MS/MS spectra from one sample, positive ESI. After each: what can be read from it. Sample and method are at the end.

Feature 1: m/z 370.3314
strong (>30%): 228.1946 [C13H26NO2+ loss of C9H18O]
medium (5-30%): 142.1585 [C9H20N+] 154.1583 [C10H20N+] 156.1744 [C10H22N+] 198.1826 210.1852 [C13H24NO+ loss of C9H20O2] 229.1973 260.1644 368.4241 370.3300 [C22H44NO3+ precursor]
weak (<5%): 143.1607 159.0683 180.1750 [C12H22N+ loss of C10H22O3]
-> Ion C22H44NO3+, likely [M+H]+ of C22H43NO3; structure open. Retention 564 s.

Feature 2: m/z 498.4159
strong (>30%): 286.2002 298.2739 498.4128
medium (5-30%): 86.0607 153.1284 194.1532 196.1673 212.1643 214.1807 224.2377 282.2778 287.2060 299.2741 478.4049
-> Low-mass fragments fit 86.0607 C4H8NO+. Tentative formulas, best first: C29H56NO5+ (score 0.27, explains 58%). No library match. Retention 564 s.

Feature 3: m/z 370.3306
strong (>30%): 154.1583 [C10H20N+] 228.1944 [C13H26NO2+ loss of C9H18O]
medium (5-30%): 142.1583 [C9H20N+] 156.1743 [C10H22N+] 180.1745 [C12H22N+ loss of C10H22O3] 198.1840 [C12H24NO+ loss of C10H20O2] 210.1840 [C13H24NO+ loss of C9H20O2] 229.1988 370.3302 [C22H44NO3+ precursor]
weak (<5%): 86.0598 [C4H8NO+] 212.1998
-> Ion C22H44NO3+, likely [M+H]+ of C22H43NO3; structure open. Retention 565 s.

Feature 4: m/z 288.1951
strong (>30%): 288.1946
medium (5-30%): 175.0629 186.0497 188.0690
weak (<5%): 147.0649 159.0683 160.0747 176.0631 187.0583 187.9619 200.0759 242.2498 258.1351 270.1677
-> Ion formula C18H26NO2+; adduct and structure open. This scan alone may not settle the call. Retention 566 s.

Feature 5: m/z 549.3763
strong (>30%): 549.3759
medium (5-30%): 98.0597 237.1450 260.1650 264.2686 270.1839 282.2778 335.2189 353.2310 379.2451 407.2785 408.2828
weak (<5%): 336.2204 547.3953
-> Tentative composition C32H53O7+. This scan alone may not settle the call. Retention 569 s.

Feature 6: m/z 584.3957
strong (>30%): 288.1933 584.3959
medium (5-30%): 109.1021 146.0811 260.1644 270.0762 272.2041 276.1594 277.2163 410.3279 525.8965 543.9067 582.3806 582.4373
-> Low-mass fragments fit 146.0811 C6H12NO3+. No confident formula. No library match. Retention 570 s.

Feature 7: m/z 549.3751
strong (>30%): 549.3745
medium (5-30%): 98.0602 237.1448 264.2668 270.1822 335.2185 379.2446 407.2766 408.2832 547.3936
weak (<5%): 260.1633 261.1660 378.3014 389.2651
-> Low-mass fragments fit 98.0602 C5H8NO+. No confident formula. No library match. Retention 571 s.

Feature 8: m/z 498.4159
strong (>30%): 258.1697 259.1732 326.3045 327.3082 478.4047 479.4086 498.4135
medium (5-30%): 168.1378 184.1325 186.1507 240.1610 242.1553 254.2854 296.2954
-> No confident formula. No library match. Retention 576 s.

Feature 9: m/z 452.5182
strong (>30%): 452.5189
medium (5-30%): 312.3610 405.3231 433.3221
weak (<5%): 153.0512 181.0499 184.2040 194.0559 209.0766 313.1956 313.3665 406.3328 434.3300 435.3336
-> Tentative composition C31H66N+. Retention 578 s.

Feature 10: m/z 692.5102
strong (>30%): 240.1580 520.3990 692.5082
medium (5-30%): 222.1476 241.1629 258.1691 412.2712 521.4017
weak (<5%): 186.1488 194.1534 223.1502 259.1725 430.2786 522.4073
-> Tentative formulas, best first: C37H74NO8S+ (score 0.40, explains 86%). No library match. Retention 586 s.

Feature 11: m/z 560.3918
strong (>30%): 260.1637 [C16H22NO2+] 560.3915 [C31H55NNaO6+ precursor]
medium (5-30%): 175.0630 [C10H9NO2+•] 236.1273 [C13H18NO3+] 321.2023 [C17H30NaO4+] 388.2438 [C21H35NNaO4+ loss of C10H20O2] 448.2664 [C23H39NNaO6+ loss of C8H16] 500.3698 [C29H51NNaO4+ loss of C2H4O2] 501.3732 519.2606
weak (<5%): 216.0979 305.1710 [C16H26NaO4+] 449.2732 [C23H40NNaO6+•] 558.3760
-> Ion C31H55NNaO6+, likely [M+Na]+ of C31H55NO6; structure open. This scan alone may not settle the call. Retention 586 s.

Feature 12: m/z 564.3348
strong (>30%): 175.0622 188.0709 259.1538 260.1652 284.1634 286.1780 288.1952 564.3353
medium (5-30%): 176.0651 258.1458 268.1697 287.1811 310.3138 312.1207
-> No confident formula. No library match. Retention 593 s.

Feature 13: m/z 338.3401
strong (>30%): 69.0709 83.0853 [C6H11+] 93.0702 [C7H9+] 95.0853 [C7H11+] 97.1010 [C7H13+] 100.0760 [C5H10NO+] 109.1002 [C8H13+] 111.1165 [C8H15+] 121.1015 [C9H13+] 125.0964 [C8H13O+] 128.1059 [C7H14NO+] 135.1160 [C10H15+] 149.1319 [C11H17+ loss of C11H27NO] 338.3403 [C22H44NO+ precursor]
-> Ion C22H44NO+, likely [M+H]+ of C22H43NO; structure open. Likely class: Fatty Acyls. Retention 595 s.

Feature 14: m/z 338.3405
strong (>30%): 83.0857 [C6H11+] 93.0701 [C7H9+] 95.0854 [C7H11+] 97.0651 [C6H9O+] 97.1012 [C7H13+] 100.0754 [C5H10NO+] 107.0855 [C8H11+] 109.1011 [C8H13+] 111.0806 [C7H11O+] 121.1008 [C9H13+] 125.0962 [C8H13O+] 135.1163 [C10H15+] 149.1321 [C11H17+ loss of C11H27NO] 338.3401 [C22H44NO+ precursor]
-> Ion C22H44NO+, likely [M+H]+ of C22H43NO; structure open. Retention 598 s.

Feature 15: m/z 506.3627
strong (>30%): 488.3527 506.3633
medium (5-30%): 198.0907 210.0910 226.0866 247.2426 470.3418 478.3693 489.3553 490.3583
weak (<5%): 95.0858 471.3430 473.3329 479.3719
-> Mass differences fit H2O to 488.3527, CO to 478.3693, 2 H2O to 470.3418. Low-mass fragments fit 95.0858 C7H11+. No confident formula. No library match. Retention 602 s.

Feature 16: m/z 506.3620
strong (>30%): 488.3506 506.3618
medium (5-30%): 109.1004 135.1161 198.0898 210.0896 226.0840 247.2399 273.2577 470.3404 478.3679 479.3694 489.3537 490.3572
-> Mass differences fit CO to 478.3679, 2 H2O to 470.3404. Low-mass fragments fit 135.1161 C10H15+, 109.1004 C8H13+. No confident formula. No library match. Retention 605 s.

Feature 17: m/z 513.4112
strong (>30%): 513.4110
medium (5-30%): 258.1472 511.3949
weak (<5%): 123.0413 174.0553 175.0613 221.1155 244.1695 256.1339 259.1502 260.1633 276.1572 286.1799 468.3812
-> No confident formula. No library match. Retention 605 s.

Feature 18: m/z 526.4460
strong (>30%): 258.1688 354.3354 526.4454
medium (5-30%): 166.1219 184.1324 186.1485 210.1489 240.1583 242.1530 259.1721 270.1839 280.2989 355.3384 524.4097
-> Tentative formulas, best first: C31H60NO5+ (score 0.62, explains 82%). Assuming C31H60NO5+: assigned ions: 354.3354 C22H44NO2+, 280.2989 C19H38N+, 270.1839 C18H24NO+, 258.1688 C13H24NO4+, 242.1530 C16H20NO+, 240.1583 C13H22NO3+, 210.1489 C12H20NO2+, 186.1485 C10H20NO2+, 184.1324 C10H18NO2+, 166.1219 C10H16NO+. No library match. Retention 611 s.

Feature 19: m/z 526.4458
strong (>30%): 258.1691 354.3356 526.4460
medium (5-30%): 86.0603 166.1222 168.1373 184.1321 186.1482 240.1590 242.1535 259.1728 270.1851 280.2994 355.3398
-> Tentative formulas, best first: C31H60NO5+ (score 0.77, explains 86%). Assuming C31H60NO5+: main product ions: 354.3356 C22H44NO2+, 280.2994 C19H38N+, 270.1851 C18H24NO+, 258.1691 C13H24NO4+, 242.1535 C16H20NO+, 240.1590 C13H22NO3+, 186.1482 C10H20NO2+, 184.1321 C10H18NO2+, 168.1373 C10H18NO+, 166.1222 C10H16NO+. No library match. Retention 611 s.

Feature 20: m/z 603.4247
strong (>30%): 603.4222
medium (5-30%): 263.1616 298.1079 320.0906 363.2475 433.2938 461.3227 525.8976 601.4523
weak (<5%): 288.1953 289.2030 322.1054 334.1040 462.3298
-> Tentative composition C36H59O7+. This scan alone may not settle the call. Retention 612 s.

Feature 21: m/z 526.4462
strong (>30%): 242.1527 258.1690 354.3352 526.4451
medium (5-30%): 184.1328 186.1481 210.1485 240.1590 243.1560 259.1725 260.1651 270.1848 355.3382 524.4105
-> Tentative formulas, best first: C31H60NO5+ (score 0.45, explains 73%). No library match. Retention 613 s.

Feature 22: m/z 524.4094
strong (>30%): 242.1526 [C16H20NO+]
medium (5-30%): 243.1559 268.1691 [C18H22NO+] 270.1839 [C18H24NO+] 524.4097 [C34H54NO3+ precursor]
weak (<5%): 244.1673 260.1650 [C16H22NO2+] 522.5949
-> Ion C34H54NO3+, likely [M+H]+ of C34H53NO3; structure open. This scan alone may not settle the call. Retention 617 s.

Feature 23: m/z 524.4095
strong (>30%): 242.1533 [C16H20NO+]
medium (5-30%): 243.1560 260.1634 [C16H22NO2+] 268.1691 [C18H22NO+] 524.4099 [C34H54NO3+ precursor]
weak (<5%): 159.0661 270.1855 506.4316
-> Ion C34H54NO3+, likely [M+H]+ of C34H53NO3; structure open. This scan alone may not settle the call. Retention 619 s.

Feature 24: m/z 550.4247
strong (>30%): 270.1834 [C18H24NO+]
medium (5-30%): 268.1695 [C18H22NO+] 271.1879 550.4227 [C36H56NO3+ precursor]
-> Tentative composition C36H56NO3+. Retention 620 s.
Ranked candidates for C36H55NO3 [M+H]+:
CCCCCC=CCC=CCCCCCCCC(=O)OCCCCCCCCCc1cc(=O)c2ccccc2[nH]1 (in silico) (11%)
none of these (89%)

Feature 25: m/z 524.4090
strong (>30%): 240.1369 [C16H18NO+] 242.1523 [C16H20NO+] 268.1684 [C18H22NO+] 506.4343
medium (5-30%): 159.0660 185.0798 241.1427 243.1554 260.1627 270.1837 [C18H24NO+] 504.4245 507.4397 522.5947 524.4105 [C34H54NO3+ precursor]
-> Ion C34H54NO3+, likely [M+H]+ of C34H53NO3; structure open. This scan alone may not settle the call. Retention 620 s.

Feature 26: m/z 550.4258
strong (>30%): 270.1839 [C18H24NO+]
medium (5-30%): 268.1694 [C18H22NO+] 271.1874 550.4247 [C36H56NO3+ precursor]
-> Tentative composition C36H56NO3+. Retention 621 s.
Ranked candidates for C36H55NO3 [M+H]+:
CCCCCC=CCC=CCCCCCCCC(=O)OCCCCCCCCCc1cc(=O)c2ccccc2[nH]1 (in silico) (11%)
none of these (89%)

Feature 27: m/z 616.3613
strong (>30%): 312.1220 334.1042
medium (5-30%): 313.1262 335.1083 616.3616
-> Tentative formulas, best first: C31H55NO9P+ (score 0.09, explains 82%). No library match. Retention 623 s.

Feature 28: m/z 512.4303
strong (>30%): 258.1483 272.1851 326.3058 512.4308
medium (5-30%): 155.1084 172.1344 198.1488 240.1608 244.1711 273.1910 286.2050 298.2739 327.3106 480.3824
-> Tentative formulas, best first: C30H58NO5+ (score 0.66, explains 52%). Assuming C30H58NO5+: fragments: 326.3058 C20H40NO2+, 298.2739 C18H36NO2+, 272.1851 C14H26NO4+, 198.1488 C11H20NO2+. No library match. Retention 623 s.

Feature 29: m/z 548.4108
strong (>30%): 268.1693 [C18H22NO+]
medium (5-30%): 183.0673 184.0751 [C12H10NO+] 260.1642 [C16H22NO2+] 269.1727 270.1842 [C18H24NO+]
weak (<5%): 284.1639 [C18H22NO2+]
-> Tentative composition C36H54NO3+. Retention 625 s.

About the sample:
Organism or sample type: Pseudomonas aeruginosa
Mass spectrometer: impact
Study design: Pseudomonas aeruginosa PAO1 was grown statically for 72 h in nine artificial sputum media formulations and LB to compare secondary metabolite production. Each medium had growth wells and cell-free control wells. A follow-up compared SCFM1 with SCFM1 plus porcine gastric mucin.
Run details: setting: static 24-well plate, 37 C; strain: PAO1; medium: Soothill artificial sputum medium; porcine gastric mucin % w/v: 0.5; time: 72 h
Title: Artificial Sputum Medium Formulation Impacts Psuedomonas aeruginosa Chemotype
Keywords: artificial sputum medium, ASM, Biofilm
Repository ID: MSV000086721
